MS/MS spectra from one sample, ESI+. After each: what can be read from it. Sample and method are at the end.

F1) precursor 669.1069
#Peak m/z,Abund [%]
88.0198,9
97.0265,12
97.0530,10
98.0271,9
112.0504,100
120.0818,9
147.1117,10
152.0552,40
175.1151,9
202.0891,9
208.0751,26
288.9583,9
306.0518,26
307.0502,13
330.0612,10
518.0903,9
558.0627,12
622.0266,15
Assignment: Tentative composition C19H27N8O15P2+. (p = 0.60). RT 41 s.
Structure candidates for C19H26N8O15P2 [M+H]+, most likely first: Nc1ccn(C2OC(COP(=O)(O)OC3C(O)C(COP(=O)(O)O)OC3n3cnc4c(=O)[nH]c(N)nc43)C(O)C2O)c(=O)n1, p=0.19; Nc1ccn(C2OC(COP(=O)(O)OC3C(COP(=O)(O)O)OC(n4cnc5c(O)nc(N)nc54)C3O)C(O)C2O)c(=O)n1, p=0.10; Nc1ccn(C2OC(COP(=O)(O)OP(=O)(O)OCC3OC(n4cnc5c(=O)[nH]c(N)nc54)C(O)C3O)C(O)C2O)c(=O)n1, p=0.08; Nc1ccn(C2OC(COP(=O)(O)O)C(OP(=O)(O)OCC3OC(n4cnc5c(=O)[nH]c(N)nc54)C(O)C3O)C2O)c(=O)n1, p=0.07; Nc1ccn(C2OC(CO)C(OP(=O)(O)OCC3OC(n4cnc5c(=O)[nH]c(N)nc54)C(O)C3OP(=O)(O)O)C2O)c(=O)n1, p=0.07; other, p=0.49
Peaks: 112.0504: C4H6N3O+; 147.1117: C6H15N2O2+

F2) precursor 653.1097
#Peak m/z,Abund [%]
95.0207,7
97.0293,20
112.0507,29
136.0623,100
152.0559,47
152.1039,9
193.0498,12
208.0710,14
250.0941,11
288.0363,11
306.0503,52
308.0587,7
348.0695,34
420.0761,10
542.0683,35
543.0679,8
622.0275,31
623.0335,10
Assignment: Tentatively Nc1ccn(C2OC(COP(=O)(O)OC3C(COP(=O)(O)O)OC(n4cnc5c(N)ncnc54)C3O)C(O)C2O)c(=O)n1 or a related isomer (C19H26N8O14P2, [M+H]+). Class: Pyrimidine nucleotides. (p = 0.52). RT 44 s.
Structure candidates for C19H26N8O14P2 [M+H]+, most likely first: Nc1ccn(C2OC(COP(=O)(O)OC3C(CO)OC(n4cnc5c(N)ncnc54)C3O)C(OP(=O)(O)O)C2O)c(=O)n1, p=0.30; Nc1ccn(C2OC(COP(=O)(O)OC3C(COP(=O)(O)O)OC(n4cnc5c(N)ncnc54)C3O)C(O)C2O)c(=O)n1, p=0.05; Nc1ccn(C2OC(COP(=O)(O)O)C(OP(=O)(O)OCC3OC(n4cnc5c(N)ncnc54)C(O)C3O)C2O)c(=O)n1 (in silico), p=0.04; other, p=0.61
Peaks: 97.0293: C5H5O2+; 152.1039: C4H14N3O3+

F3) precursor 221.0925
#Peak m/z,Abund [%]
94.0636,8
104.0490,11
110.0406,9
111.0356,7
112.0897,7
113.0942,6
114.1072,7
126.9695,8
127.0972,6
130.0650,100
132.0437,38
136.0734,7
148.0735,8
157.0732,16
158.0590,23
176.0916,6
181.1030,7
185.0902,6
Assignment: Tentative composition C11H13N2O3+. (p = 0.84). RT 44 s.
Structure candidates, most likely first: Indole-3-pyrubate, O=C(O)C(=O)Cc1c[nH]c2ccccc12 as [M+NH4]+, p=0.30; 2-hydroxy-tryptophan, NC(Cc1c(O)[nH]c2ccccc12)C(=O)O as [M+H]+, p=0.10; other, p=0.60
Peaks: 94.0636: C6H8N+; 104.0490: C7H6N+; 130.0650: C9H8N+; 132.0437: C8H6NO+; 158.0590: C10H8NO+

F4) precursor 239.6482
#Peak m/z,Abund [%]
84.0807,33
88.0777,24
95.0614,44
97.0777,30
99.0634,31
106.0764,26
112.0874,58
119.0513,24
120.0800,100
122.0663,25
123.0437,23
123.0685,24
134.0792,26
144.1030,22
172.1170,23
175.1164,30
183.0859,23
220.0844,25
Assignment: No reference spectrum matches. No formula scored well. RT 46 s.

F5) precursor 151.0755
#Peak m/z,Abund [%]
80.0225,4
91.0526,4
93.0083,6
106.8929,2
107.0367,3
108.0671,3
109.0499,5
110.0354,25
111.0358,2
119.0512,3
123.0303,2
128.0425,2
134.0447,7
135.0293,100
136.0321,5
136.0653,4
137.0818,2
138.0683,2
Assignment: The ion is C9H11O2+. Another ion of the same compound would help confirm this. Some main peaks are unassigned, so the spectrum may be mixed. RT 56 s.

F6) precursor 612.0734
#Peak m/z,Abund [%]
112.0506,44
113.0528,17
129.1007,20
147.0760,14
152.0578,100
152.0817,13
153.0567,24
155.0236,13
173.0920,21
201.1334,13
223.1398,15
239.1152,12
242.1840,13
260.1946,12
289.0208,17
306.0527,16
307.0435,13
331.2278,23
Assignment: Likely formula C18H23N5O15P2 ([M+H]+, ion C18H24N5O15P2+). A better scan would help confirm this. (p = 0.73). RT 57 s.
Structure candidates for C18H23N5O15P2 [M+H]+, most likely first: Nc1ccn(C2OC3COP(=O)(O)OC4C(COP(=O)(O)OC3C2O)OC(n2ccc(=O)[nH]c2=O)C4O)c(=O)n1, p=0.08; Nc1ccn(C2OC(COP(=O)(O)OC3C(CO)OC(n4ccc(=O)[nH]c4=O)C3O)C3OP(=O)(O)OC32)c(=O)n1 (in silico), p=0.04; other, p=0.88
Peaks: 112.0506: C4H6N3O+; 147.0760: C5H11N2O3+; 152.0817: C7H10N3O+; 173.0920: C7H13N2O3+; 201.1334: C8H17N4O2+

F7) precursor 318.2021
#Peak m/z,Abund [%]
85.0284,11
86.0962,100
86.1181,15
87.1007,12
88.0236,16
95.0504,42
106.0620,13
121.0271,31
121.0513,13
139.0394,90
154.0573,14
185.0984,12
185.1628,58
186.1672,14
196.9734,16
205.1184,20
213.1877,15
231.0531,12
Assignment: Tentative composition C14H28N3O5+. This spectrum alone may not be enough to confirm it. (p = 0.54). RT 90 s.
Peaks: 85.0284: C4H5O2+; 86.0962: C5H12N+; 95.0504: C6H7O+; 139.0394: C7H7O3+; 205.1184: C8H17N2O4+

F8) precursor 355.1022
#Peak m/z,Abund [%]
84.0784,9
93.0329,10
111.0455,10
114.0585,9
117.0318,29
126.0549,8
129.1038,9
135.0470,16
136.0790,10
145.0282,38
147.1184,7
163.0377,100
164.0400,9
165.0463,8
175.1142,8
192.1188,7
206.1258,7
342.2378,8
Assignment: Likely formula C16H18O9 ([M+H]+, ion C16H19O9+). (p = 0.77). RT 96 s.
Peaks: 93.0329: C6H5O+; 145.0282: C9H5O2+; 163.0377: C9H7O3+

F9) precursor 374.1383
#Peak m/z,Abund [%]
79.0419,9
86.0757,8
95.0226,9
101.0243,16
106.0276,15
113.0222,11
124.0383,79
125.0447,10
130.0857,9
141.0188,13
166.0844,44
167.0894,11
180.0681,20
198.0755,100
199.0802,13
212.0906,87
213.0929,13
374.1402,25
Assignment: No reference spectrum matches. Candidate ion formulas, none certain: C15H24N3O6S+, score 0.11. RT 98 s.

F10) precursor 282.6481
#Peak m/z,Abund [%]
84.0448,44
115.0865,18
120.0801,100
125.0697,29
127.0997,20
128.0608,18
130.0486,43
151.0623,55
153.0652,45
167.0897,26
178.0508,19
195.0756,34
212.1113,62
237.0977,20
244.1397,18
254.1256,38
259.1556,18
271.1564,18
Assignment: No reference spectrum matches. No formula scored well. RT 104 s.

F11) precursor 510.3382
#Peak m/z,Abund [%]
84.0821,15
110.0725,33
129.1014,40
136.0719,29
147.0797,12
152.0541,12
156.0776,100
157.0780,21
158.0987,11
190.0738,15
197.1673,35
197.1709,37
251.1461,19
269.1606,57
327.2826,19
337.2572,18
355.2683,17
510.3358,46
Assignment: Likely formula C24H43N7O5 ([M+H]+, ion C24H44N7O5+). Class: Polypeptides. A better scan would help confirm this. (p = 0.92). RT 108 s.
Peaks: 84.0821: C5H10N+; 136.0719: C3H10N3O3+; 147.0797: C10H11O+; 156.0776: C6H10N3O2+; 251.1461: C7H19N6O4+; 269.1606: C12H21N4O3+; 510.3358: precursor

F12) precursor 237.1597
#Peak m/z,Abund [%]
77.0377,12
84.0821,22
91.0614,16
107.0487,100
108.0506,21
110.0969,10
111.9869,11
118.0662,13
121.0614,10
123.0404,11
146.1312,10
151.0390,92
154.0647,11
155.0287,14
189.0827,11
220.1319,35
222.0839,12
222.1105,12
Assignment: Likely formula C13H20N2O2 ([M+H]+, ion C13H21N2O2+). Some main peaks are unassigned, so the spectrum may be mixed. RT 120 s.

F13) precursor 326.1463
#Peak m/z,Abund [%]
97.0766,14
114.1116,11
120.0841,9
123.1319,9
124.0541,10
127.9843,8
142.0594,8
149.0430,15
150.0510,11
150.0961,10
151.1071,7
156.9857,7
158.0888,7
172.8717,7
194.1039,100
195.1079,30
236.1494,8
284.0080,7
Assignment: Tentative composition C13H20N5O5+. Class: Purine nucleosides. (p = 0.78). RT 130 s.
Structure candidates for C13H20N5O5 [M]+, most likely first: CN(C)c1nc2c(c(=O)[nH]1)n(C)c[n+]2C1OC(CO)C(O)C1O, p=0.15; other, p=0.85
Peaks: 97.0766: C5H9N2+; 150.0510: C3H8N3O4+; 151.1071: C5H15N2O3+; 194.1039: C8H12N5O+; 236.1494: C11H18N5O+

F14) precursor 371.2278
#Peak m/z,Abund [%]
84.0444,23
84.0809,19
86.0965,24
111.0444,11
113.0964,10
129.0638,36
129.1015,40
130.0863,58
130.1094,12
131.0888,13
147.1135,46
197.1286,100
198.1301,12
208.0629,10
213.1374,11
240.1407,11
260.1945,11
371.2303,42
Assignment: Tentative composition C17H31N4O5+. This spectrum alone may not be enough to confirm it. (p = 0.62). RT 131 s.
Peaks: 84.0444: C4H6NO+; 84.0809: C5H10N+; 86.0965: C5H12N+; 111.0444: C6H7O2+; 113.0964: C7H13O+; 130.0863: C6H12NO2+; 147.1135: C6H15N2O2+; 197.1286: C10H17N2O2+; 213.1374: C14H17N2+; 260.1945: C12H26N3O3+; 371.2303: precursor

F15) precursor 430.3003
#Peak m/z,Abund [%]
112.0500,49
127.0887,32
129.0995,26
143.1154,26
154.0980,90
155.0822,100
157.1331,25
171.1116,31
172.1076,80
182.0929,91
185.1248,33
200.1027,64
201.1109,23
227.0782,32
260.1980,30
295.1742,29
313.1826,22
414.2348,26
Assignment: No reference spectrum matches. No formula scored well. RT 132 s.

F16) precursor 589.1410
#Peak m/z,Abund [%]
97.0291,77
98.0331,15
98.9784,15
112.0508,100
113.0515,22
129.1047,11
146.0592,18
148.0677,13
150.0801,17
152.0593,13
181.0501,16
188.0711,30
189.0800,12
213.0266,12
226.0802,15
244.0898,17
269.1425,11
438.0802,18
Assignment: Tentatively Nc1ccn(C2OC(COP(=O)(O)OC3C(CO)OC(n4cnc5c(=O)[nH]c(N)nc54)C3O)C(O)C2O)c(=O)n1 or a related isomer (C19H25N8O12P, [M+H]+). A better scan would help confirm this. (p = 0.52). RT 142 s.
Structure candidates for C19H25N8O12P [M+H]+, most likely first: Nc1ccn(C2OC(COP(=O)(O)OC3C(CO)OC(n4cnc5c(=O)[nH]c(N)nc54)C3O)C(O)C2O)c(=O)n1, p=0.13; N=c1ccn(C2OC(CO)C(O)C2OP(=O)(O)OCC2OC(n3cnc4c(O)nc(=N)[nH]c43)C(O)C2O)c(O)n1, p=0.11; Nc1ccn(C2OC(CO)C(OP(=O)(O)OCC3OC(n4cnc5c(=O)[nH]c(N)nc54)C(O)C3O)C2O)c(=O)n1, p=0.05; other, p=0.71
Peaks: 97.0291: C5H5O2+

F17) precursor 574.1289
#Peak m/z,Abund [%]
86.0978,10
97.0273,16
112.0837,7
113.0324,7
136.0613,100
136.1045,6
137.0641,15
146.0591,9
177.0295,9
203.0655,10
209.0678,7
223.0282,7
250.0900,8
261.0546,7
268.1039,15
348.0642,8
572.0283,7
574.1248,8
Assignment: Tentative composition C19H25N7O12P+. (p = 0.57). RT 158 s.
Structure candidates for C19H24N7O12P [M+H]+, most likely first: Nc1ncnc2c1ncn2C1OC(CO)C(OP(=O)(O)OCC2OC(n3ccc(=O)[nH]c3=O)C(O)C2O)C1O, p=0.21; Uridylyladenosine, Nc1ncnc2c1ncn2C1OC(COP(=O)(O)OC2C(CO)OC(n3ccc(=O)[nH]c3=O)C2O)C(O)C1O, p=0.15; Nc1ncnc2c1ncn2C1OC(COP(=O)(O)OC2C(O)C(CO)OC2n2ccc(O)nc2=O)C(O)C1O, p=0.09; other, p=0.55
Peaks: 86.0978: C5H12N+; 97.0273: C5H5O2+; 574.1248: precursor

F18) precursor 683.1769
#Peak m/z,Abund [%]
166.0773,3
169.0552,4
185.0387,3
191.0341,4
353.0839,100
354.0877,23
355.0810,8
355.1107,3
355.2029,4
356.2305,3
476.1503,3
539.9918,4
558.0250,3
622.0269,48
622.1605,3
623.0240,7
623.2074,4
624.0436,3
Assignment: Tentative composition C28H36NaO18+. A better scan would help confirm this. (p = 0.88). RT 176 s.
Peaks: 191.0341: C10H7O4+

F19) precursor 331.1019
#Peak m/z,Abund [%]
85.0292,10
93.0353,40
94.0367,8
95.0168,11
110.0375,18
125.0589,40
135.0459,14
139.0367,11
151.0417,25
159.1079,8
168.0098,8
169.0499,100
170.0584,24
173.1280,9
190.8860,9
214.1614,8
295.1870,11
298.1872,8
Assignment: Likely formula C14H18O9 ([M+H]+, ion C14H19O9+). (p = 0.79). RT 176 s.
Peaks: 85.0292: C4H5O2+; 125.0589: C7H9O2+; 169.0499: C8H9O4+

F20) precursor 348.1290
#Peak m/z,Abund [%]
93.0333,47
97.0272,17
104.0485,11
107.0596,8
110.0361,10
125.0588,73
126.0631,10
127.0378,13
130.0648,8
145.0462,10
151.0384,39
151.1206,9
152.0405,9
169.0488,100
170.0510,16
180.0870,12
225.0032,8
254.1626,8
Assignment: Likely formula C14H18O9 ([M+NH4]+, ion C14H22NO9+). (p = 0.77). RT 177 s.
Peaks: 93.0333: C6H5O+; 97.0272: C5H5O2+; 125.0588: C7H9O2+; 127.0378: C6H7O3+; 151.0384: C8H7O3+; 169.0488: C8H9O4+; 180.0870: C6H14NO5+

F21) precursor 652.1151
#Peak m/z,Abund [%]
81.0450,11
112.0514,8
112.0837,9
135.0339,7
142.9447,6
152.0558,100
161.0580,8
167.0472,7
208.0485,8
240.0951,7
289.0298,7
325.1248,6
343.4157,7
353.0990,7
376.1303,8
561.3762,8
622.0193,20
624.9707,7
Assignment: [M+H]+ of C20H27N7O14P2; best candidate, uncertain: Cc1cn(C2CC(O)C(COP(=O)(O)OC3CC(n4cnc5c(=O)[nH]c(N)nc54)OC3COP(=O)(O)O)O2)c(=O)[nH]c1=O. (p = 0.68). RT 202 s.
Structure candidates for C20H27N7O14P2 [M+H]+, most likely first: Cc1cn(C2CC(O)C(COP(=O)(O)OC3CC(n4cnc5c(=O)[nH]c(N)nc54)OC3COP(=O)(O)O)O2)c(=O)[nH]c1=O, p=0.68; other, p=0.32

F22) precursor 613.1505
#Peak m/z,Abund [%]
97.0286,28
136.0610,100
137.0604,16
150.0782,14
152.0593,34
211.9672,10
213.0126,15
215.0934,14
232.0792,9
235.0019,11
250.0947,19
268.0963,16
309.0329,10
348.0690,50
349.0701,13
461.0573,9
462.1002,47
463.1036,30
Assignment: Likely formula C20H25N10O11P ([M+H]+, ion C20H26N10O11P+). Class: Purine nucleotides. (p = 0.74). RT 207 s.
Structure candidates for C20H25N10O11P [M+H]+, most likely first: Nc1nc2c(ncn2C2OC(COP(=O)(O)OC3C(CO)OC(n4cnc5c(N)ncnc54)C3O)C(O)C2O)c(=O)[nH]1, p=0.19; Nc1nc2c(ncn2C2OC(CO)C(OP(=O)(O)OCC3OC(n4cnc5c(N)ncnc54)C(O)C3O)C2O)c(=O)[nH]1, p=0.16; Nc1nc2c(ncn2C2OC(CO)C(O)C2OP(=O)(O)OCC2OC(n3cnc4c(N)ncnc43)C(O)C2O)c(=O)[nH]1, p=0.11; COC1OC(n2cnc3c(=O)[nH]c(N)nc32)C(O)C1OP(=O)(O)OCC1OC(n2cnc3c(N)ncnc32)C(O)C1O, p=0.04; COC1OC(n2cnc3c(N)ncnc32)C(O)C1OP(=O)(O)OCC1OC(n2cnc3c(=O)[nH]c(N)nc32)C(O)C1O, p=0.03; other, p=0.47
Peaks: 97.0286: C5H5O2+; 137.0604: C8H9O2+

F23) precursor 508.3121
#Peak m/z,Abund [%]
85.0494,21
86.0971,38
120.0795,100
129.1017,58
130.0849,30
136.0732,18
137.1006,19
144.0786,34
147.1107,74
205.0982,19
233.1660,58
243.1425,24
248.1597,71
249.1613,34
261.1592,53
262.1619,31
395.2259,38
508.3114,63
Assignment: Likely formula C25H41N5O6 ([M+H]+, ion C25H42N5O6+). Class: Polypeptides. A better scan would help confirm this. (p = 0.90). RT 224 s.
Structure candidates for C25H41N5O6 [M+H]+, most likely first: CCC(C)C(N)C(=O)NC(Cc1ccccc1)C(=O)NC(C(=O)NC(CCCCN)C(=O)O)C(C)O (in silico), p=0.10; other, p=0.90
Peaks: 86.0971: C5H12N+; 205.0982: C11H13N2O2+; 233.1660: C14H21N2O+; 248.1597: C10H22N3O4+; 261.1592: C15H21N2O2+; 395.2259: C19H31N4O5+; 508.3114: precursor

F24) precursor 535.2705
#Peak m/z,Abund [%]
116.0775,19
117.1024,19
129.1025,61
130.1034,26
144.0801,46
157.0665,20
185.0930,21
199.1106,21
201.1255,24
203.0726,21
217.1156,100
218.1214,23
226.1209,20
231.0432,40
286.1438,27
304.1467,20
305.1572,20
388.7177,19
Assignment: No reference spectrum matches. No formula scored well. By mass alone: 117.1024 C5H13N2O+. RT 225 s.

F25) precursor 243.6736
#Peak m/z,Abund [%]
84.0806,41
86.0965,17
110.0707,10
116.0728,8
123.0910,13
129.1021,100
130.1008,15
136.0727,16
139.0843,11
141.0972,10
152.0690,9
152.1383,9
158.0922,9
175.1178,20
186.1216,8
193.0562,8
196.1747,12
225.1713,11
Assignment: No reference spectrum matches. No formula scored well. RT 226 s.

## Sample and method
Organism or sample type: Solanum tuberosum
MS platform: maXis Impact
This injection: material: potato tuber; strain: All Red; flesh color: Red; method: C18 reversed-phase, positive polarity, maXis Impact; treatment: Steamed
Data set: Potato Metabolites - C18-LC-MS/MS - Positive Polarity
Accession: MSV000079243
